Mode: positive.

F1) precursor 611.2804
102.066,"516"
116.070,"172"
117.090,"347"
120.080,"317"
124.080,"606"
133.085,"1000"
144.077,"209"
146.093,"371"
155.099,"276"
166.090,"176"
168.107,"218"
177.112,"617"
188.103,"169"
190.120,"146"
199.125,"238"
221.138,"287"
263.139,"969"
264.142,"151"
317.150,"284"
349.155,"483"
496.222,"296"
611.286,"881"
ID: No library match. No confident formula. Small ions: 116.070 C5H10NO2+. Retention 8.9 min.

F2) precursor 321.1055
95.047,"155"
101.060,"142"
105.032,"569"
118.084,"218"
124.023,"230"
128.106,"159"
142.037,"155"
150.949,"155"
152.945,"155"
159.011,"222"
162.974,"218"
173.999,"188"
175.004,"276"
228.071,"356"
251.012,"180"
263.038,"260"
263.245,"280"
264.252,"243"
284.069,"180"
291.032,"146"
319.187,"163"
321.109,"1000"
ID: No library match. No confident formula. Small ions: 118.084 C5H12NO2+. Retention 9.3 min.

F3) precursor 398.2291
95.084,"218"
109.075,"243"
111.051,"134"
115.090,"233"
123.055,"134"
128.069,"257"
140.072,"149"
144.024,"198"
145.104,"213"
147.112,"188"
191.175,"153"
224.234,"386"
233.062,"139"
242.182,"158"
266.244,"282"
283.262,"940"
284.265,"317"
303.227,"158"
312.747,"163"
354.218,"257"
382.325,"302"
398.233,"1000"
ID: Tentative composition C19H37NNaO4S+. This scan alone may not settle the call. Retention 10.5 min.
Annotated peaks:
144.024 C3H7NNaO4+
145.104 C8H17S+
224.234 C15H30N+
283.262 C18H35O2+
303.227 C18H32NaO2+
398.233 precursor
Chance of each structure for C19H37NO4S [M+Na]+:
3-hydroxytetradecanoyl methionine, CCCCCCCCCCCC(O)CC(=O)NC(CCSC)C(=O)O (in silico), p=0.15
something else, p=0.85

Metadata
Organism or sample type: Photorhabdus or Xenorhabdus
Mass spectrometer: impact
Preparation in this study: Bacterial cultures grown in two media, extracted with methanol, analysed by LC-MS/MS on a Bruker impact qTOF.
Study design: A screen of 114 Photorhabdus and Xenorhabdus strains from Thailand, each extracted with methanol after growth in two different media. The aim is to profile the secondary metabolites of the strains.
Material: bacterial culture extract
Method: Bruker impact qTOF LC-MS/MS
Extract: methanol
Data set: PhotoXeno Thai screen
